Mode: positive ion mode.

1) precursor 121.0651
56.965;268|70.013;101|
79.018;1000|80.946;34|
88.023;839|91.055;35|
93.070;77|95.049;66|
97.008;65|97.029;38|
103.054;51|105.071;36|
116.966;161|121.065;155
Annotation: Ion formula C8H9O+; adduct and structure open. Much of the strong signal is not assigned to this ion. tR 1.6 min.

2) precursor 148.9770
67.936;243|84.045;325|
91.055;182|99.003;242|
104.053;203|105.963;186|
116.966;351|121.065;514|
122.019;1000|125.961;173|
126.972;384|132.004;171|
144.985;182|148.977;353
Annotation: Reads as inorganic or metal-containing ion. tR 1.6 min.

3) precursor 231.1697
69.071;56 <C5H9+ loss of C6H14N2O3>|70.066;74 <C4H8N+ loss of C7H15NO3>|
72.081;801 <C4H10N+ loss of C7H13NO3>|74.061;63 <C3H8NO+ loss of C8H15NO2>|
84.082;44 <C5H10N+ loss of C6H13NO3>|84.961;161|
86.097;1000 <C5H12N+ loss of C6H11NO3>|87.101;50|
102.971;52|132.103;75|
192.169;43|192.912;42|
210.924;43|213.873;41
Annotation: Likely formula C11H22N2O3 ([M+H]+, ion C11H23N2O3+). tR 1.6 min.
Possible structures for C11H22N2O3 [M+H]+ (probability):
  Valylleucine, CC(C)CC(NC(=O)C(N)C(C)C)C(=O)O, p=18%
  ValylIsoleucine, CCC(C)C(NC(=O)C(N)C(C)C)C(=O)O, p=8%
  other, p=74%

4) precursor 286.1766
70.065;216 <C4H8N+>|72.081;124 <C4H10N+>|
75.056;35|86.096;354 <C5H12N+>|
116.071;1000 <C5H10NO2+ loss of C8H14N2O2>|117.074;69|
129.102;112 <C6H13N2O+ loss of C7H11NO3>|143.118;612 <C7H15N2O+ loss of C6H9NO3>|
144.123;38|171.113;110 <C8H15N2O2+ loss of C5H9NO2>
Annotation: Tentatively Ala-Val-Pro, CC(N)C(=O)NC(C(=O)N1CCCC1C(=O)O)C(C)C or a related isomer (C13H23N3O4, [M+H]+). tR 1.7 min.
Possible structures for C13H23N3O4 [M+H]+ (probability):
  Ala-Val-Pro, CC(N)C(=O)NC(C(=O)N1CCCC1C(=O)O)C(C)C, p=51%
  Val-Ala-Pro, CC(NC(=O)C(N)C(C)C)C(=O)N1CCCC1C(=O)O, p=4%
  CC(C)CC(N)C(=O)NCC(=O)N1CCCC1C(=O)O, p=4%
  other, p=41%

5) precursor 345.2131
70.065;175 <C4H8N+>|72.081;469 <C4H10N+>|
84.082;98 <C5H10N+>|86.096;1000 <C5H12N+>|
116.072;92 <C5H10NO2+>|141.104;158|
169.100;120|186.124;676 <C8H16N3O2+ loss of C7H13NO3>|
199.181;219 <C11H23N2O+ loss of C4H6N2O4>|200.142;141 <C14H18N+ loss of CH11N3O5>|
203.082;161|214.122;143|
215.142;105 <C13H17N3+•>|227.178;96
Annotation: Likely formula C15H28N4O5 ([M+H]+, ion C15H29N4O5+). This scan alone may not settle the call. tR 1.8 min.
Possible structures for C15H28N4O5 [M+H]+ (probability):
  Val-Asn-Ile, CCC(C)C(NC(=O)C(CC(N)=O)NC(=O)C(N)C(C)C)C(=O)O, p=15%
  Val-Asn-Leu, CC(C)CC(NC(=O)C(CC(N)=O)NC(=O)C(N)C(C)C)C(=O)O, p=4%
  other, p=81%

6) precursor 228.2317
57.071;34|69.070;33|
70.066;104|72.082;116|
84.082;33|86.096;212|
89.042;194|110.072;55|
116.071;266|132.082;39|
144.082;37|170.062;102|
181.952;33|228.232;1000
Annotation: Ion formula probably C14H30NO+. tR 1.8 min.

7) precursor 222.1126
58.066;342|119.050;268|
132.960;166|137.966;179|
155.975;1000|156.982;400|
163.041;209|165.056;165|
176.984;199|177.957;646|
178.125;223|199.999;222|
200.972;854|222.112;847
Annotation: Likely formula C12H15NO3 ([M+H]+, ion C12H16NO3+). Much of the strong signal is not assigned to this ion. tR 1.8 min.

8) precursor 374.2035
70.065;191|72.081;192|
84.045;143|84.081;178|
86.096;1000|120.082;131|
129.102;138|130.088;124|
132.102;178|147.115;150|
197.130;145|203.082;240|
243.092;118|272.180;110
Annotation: By mass alone: 86.096 C5H12N+, 84.081 C5H10N+, 84.045 C4H6NO+, 72.081 C4H10N+, 70.065 C4H8N+. tR 2.2 min.

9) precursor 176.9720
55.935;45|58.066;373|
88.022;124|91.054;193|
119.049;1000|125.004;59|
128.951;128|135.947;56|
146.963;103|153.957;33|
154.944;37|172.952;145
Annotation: Probably not a sample metabolite as such: iron adduct ion, FeC3H7NO4+. This scan alone may not settle the call. tR 2.2 min.

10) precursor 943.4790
70.065;488 <C4H8N+>|72.081;168 <C4H10N+>|
86.097;108 <C5H12N+>|102.056;68 <C4H8NO2+>|
127.087;99 <C6H11N2O+>|155.081;610 <C7H11N2O2+>|
186.124;199 <C8H16N3O2+>|187.074;75|
214.121;78|256.133;96 <C16H18NO2+>|
284.123;1000|285.131;101|
369.213;147|397.208;257
Annotation: Likely formula C40H66N10O16 ([M+H]+, ion C40H67N10O16+). tR 2.2 min.

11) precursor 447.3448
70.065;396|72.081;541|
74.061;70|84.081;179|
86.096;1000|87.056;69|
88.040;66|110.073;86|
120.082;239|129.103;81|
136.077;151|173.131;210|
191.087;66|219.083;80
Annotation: By mass alone: 136.077 C8H10NO+, 129.103 C6H13N2O+, 88.040 C3H6NO2+, 87.056 C3H7N2O+, 86.096 C5H12N+, 84.081 C5H10N+, 74.061 C3H8NO+, 72.081 C4H10N+, 70.065 C4H8N+. tR 2.4 min.

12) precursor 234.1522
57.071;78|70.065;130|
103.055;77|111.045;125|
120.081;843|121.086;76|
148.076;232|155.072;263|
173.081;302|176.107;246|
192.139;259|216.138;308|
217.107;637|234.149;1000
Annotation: By mass alone: 111.045 C6H7O2+, 70.065 C4H8N+, 57.071 C4H9+. tR 2.4 min.

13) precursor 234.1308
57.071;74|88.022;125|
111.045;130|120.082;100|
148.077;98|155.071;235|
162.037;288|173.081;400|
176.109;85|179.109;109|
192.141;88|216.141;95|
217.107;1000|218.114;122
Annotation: By mass alone: 57.071 C4H9+. tR 2.4 min.

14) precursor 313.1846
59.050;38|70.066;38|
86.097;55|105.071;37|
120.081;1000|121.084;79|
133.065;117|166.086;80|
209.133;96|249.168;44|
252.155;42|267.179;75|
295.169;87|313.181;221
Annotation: By mass alone: 86.097 C5H12N+. tR 2.5 min.

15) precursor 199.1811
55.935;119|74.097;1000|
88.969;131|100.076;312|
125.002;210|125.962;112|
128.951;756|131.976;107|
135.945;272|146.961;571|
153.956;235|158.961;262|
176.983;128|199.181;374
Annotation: Likely formula C11H22N2O ([M+H]+, ion C11H23N2O+). Much of the strong signal is not assigned to this ion. tR 2.5 min.

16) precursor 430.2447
70.065;68 <C4H8N+>|72.081;87 <C4H10N+>|
81.070;79 <C6H9+>|84.081;96 <C5H10N+>|
86.096;398 <C5H12N+>|102.091;76 <C5H12NO+>|
115.039;105 <C5H7O3+>|120.081;84 <C8H10N+>|
123.117;238 <C9H15+>|136.076;148 <C8H10NO+>|
159.065;210 <C7H11O4+>|216.123;1000 <C10H18NO4+>|
217.127;127|430.244;267 <C21H36NO8+ precursor>
Annotation: Ion formula probably C21H36NO8+. tR 2.6 min.
Possible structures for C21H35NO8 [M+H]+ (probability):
  CC1(C)CC(OC(=O)CCCC(=O)O)CC(C)(C)N1CCOC(=O)CCCC(=O)O (in silico), p=14%
  other, p=86%

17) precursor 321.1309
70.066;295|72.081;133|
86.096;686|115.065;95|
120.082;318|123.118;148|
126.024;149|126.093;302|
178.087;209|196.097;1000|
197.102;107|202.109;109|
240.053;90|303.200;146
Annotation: By mass alone: 123.118 C9H15+, 86.096 C5H12N+, 72.081 C4H10N+, 70.066 C4H8N+. tR 2.7 min.

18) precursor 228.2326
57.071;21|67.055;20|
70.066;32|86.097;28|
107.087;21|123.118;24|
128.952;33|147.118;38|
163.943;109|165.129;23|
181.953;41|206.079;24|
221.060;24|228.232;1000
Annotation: Ion formula probably C14H30NO+. This scan alone may not settle the call. tR 2.7 min.

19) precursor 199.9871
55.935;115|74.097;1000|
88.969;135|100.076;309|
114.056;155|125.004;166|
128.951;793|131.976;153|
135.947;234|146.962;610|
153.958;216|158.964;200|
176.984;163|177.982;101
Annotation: Reads as inorganic or metal-containing ion. This scan alone may not settle the call. tR 2.9 min.

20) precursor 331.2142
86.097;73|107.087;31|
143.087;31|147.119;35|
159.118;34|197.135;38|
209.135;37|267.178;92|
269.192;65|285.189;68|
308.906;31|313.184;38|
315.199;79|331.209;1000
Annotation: By mass alone: 159.118 C12H15+, 107.087 C8H11+, 86.097 C5H12N+. tR 3.0 min.

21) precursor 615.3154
86.097;123 <C5H12N+>|148.075;314 <C9H10NO+>|
190.087;397 <C11H12NO2+>|202.084;1000|
281.167;113 <C18H21N2O+>|313.151;289|
315.172;143|325.151;206|
365.147;157|366.153;303|
367.165;121|490.229;211 <C26H33N3NaO5+ loss of C7H11NO>|
491.235;188|615.314;599 <C33H44N4NaO6+ precursor>
Annotation: Tentatively Urobilinogen, CCC1=C(C)C(Cc2[nH]c(Cc3[nH]c(CC4NC(=O)C(C)=C4CC)c(C)c3CCC(=O)O)c(CCC(=O)O)c2C)NC1=O (C33H44N4O6, [M+Na]+). Likely class: Tetrapyrroles and derivatives. tR 3.3 min.
Possible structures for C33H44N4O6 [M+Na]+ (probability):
  Urobilinogen, CCC1=C(C)C(Cc2[nH]c(Cc3[nH]c(CC4NC(=O)C(C)=C4CC)c(C)c3CCC(=O)O)c(CCC(=O)O)c2C)NC1=O, p=62%
  CCC1=C(C)C(Cc2[nH]c(Cc3[nH]c(CC4NC(=O)C(CC)=C4C)c(C)c3CCC(=O)O)c(CCC(=O)O)c2C)NC1=O, p=4%
  other, p=34%

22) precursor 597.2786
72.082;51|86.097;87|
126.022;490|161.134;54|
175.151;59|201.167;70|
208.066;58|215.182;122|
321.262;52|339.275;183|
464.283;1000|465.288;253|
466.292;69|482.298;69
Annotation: By mass alone: 161.134 C12H17+, 86.097 C5H12N+, 72.082 C4H10N+. tR 3.4 min.

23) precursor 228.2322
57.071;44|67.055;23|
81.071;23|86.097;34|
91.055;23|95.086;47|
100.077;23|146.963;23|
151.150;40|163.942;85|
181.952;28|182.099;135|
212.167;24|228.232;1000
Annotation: Ion formula probably C14H30NO+. tR 3.5 min.

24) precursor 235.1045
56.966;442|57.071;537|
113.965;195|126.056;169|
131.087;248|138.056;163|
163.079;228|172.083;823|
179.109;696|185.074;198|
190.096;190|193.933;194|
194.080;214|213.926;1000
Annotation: By mass alone: 126.056 C6H8NO2+, 57.071 C4H9+. tR 3.5 min.

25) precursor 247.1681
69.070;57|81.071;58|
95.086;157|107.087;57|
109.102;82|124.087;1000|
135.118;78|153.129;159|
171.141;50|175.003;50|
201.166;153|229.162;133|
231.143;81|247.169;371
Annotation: Ion formula probably C16H23O2+. tR 3.5 min.

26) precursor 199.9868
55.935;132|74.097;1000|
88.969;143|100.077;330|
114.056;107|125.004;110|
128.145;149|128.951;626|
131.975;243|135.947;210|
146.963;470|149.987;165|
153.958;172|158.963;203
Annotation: Reads as inorganic or metal-containing ion. tR 3.6 min.

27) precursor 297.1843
111.044;86 <C6H7O2+ loss of C14H18>|113.061;53|
131.087;47|147.119;60|
167.086;89 <C13H11+ loss of C7H14O2>|169.103;48|
173.133;105 <C13H17+ loss of C7H8O2>|181.104;68|
209.133;1000 <C16H17+ loss of C4H8O2>|210.136;204|
237.131;68|251.155;50|
251.179;780 <C19H23+ loss of CH2O2>|252.183;219
Annotation: Ion formula C20H25O2+; adduct and structure open. This scan alone may not settle the call. tR 3.6 min.

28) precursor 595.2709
126.022;473 <C2H8NO3S+>|161.133;94 <C12H17+>|
201.165;93 <C15H21+>|208.068;135 <C10H12N2OS+•>|
209.136;149 <C13H21S+>|215.183;78 <C13H27S+>|
337.259;149 <C17H37O6+>|339.271;67 <C21H39OS+>|
462.275;189|464.283;1000 <C22H42NO9+ loss of C4H5NS2>|
482.301;70|554.245;279 <C24H44NO9S2+ loss of C2H3N>|
572.256;888|573.262;291
Annotation: Ion formula probably C26H47N2O9S2+. This ion alone may not settle the call. tR 3.7 min.

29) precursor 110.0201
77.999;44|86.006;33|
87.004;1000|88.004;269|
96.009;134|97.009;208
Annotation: Probably not a sample metabolite as such: magnesium adduct ion, MgC2H4N3O+. This scan alone may not settle the call. tR 3.8 min.

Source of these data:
Organism or sample type: Mus musculus
Mass spectrometer: Q-Exactive
Study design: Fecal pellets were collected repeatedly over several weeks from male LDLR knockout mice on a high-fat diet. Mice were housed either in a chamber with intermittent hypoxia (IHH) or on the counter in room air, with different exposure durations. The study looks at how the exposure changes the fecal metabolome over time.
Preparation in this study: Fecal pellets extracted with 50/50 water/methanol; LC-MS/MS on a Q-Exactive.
Genotype: LDLR knockout
Dose: 8 weeks
Extract: 50/50 water/methanol
Treatment: intermittent hypoxia (IHH)
Medium: high-fat diet
Cage: 1
Material: feces
Setting: In chamber
Latitude and longitude as deposited: 32.84 N, 117.26 W
Time: collection 2
Data set: Mouse Fecal Metabolites
Keywords: Mouse, Fecal, Feces
Accession: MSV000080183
